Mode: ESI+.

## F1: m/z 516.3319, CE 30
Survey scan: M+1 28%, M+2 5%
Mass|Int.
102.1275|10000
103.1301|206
Candidate ion formulas, none certain: C30H46NO6+ 0.75. By mass alone: 102.1275 C6H16N+. It comes off at 0.7 min.

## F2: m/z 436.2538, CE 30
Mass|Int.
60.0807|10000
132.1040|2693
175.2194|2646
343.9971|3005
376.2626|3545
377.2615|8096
Ion formula probably C20H38NO9+. A better scan would help confirm this. Some main peaks are unassigned, so the spectrum may be mixed. The spectrum may be mixed. It comes off at 0.7 min.

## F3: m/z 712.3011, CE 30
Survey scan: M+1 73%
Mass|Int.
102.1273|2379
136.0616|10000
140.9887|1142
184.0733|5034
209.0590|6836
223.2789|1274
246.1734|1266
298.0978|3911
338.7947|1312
By mass alone: 136.0616 C5H6N5+, 102.1273 C6H16N+. It comes off at 0.7 min.

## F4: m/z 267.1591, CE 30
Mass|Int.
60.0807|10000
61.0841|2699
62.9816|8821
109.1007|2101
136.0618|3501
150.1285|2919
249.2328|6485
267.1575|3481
Composition C15H23O4+; not identified further. A better scan would help confirm this. It comes off at 0.7 min.

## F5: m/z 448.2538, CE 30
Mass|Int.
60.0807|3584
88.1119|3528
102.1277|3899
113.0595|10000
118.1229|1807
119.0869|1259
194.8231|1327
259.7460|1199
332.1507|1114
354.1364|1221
Ion formula probably C21H38NO9+. This ion alone may not settle the call. (p = 0.82) The spectrum may be mixed. It comes off at 0.7 min.
Annotated peaks: 118.1229 = C6H16NO+; 113.0595 = C6H9O2+; 102.1277 = C6H16N+; 88.1119 = C5H14N+; 60.0807 = C3H10N+

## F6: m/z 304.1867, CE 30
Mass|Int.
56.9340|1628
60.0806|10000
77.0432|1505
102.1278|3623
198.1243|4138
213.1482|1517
Candidate ion formulas, none certain: C13H26N3O5+ 0.60. Top candidate: [M+H]+ of C13H25N3O5. If C13H26N3O5+: peaks explained: 213.1482 C12H21O3+, 102.1278 C6H16N+, 60.0806 C3H10N+. The spectrum may be mixed. It comes off at 0.7 min.

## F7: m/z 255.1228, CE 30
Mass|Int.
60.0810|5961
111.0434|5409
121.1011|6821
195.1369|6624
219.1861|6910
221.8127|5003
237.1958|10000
Ion formula probably C13H19O5+. This ion alone may not settle the call. The spectrum may be mixed. It comes off at 0.7 min.

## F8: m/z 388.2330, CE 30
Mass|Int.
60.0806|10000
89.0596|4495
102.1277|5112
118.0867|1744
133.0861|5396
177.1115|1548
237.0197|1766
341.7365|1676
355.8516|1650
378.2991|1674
Ion formula probably C19H34NO7+. (p = 0.59). It comes off at 0.7 min.
Annotated peaks: 177.1115 = C8H17O4+; 133.0861 = C6H13O3+; 118.0867 = C5H12NO2+; 102.1277 = C6H16N+; 89.0596 = C4H9O2+; 60.0806 = C3H10N+

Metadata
Organism or sample type: Caenorhabditis elegans
MS platform: Thermo Orbitrap ID-X Tribrid
Method: positive mode lipidomics, C18
Time: day 1 adult
Medium: NGM plates with OP50, 51 mM NaCl
Material: whole worms (day 1 adults)
Genotype: osm-8(dr170) mutant
Sample metadata: sample source: C.Elegans tissue
Title: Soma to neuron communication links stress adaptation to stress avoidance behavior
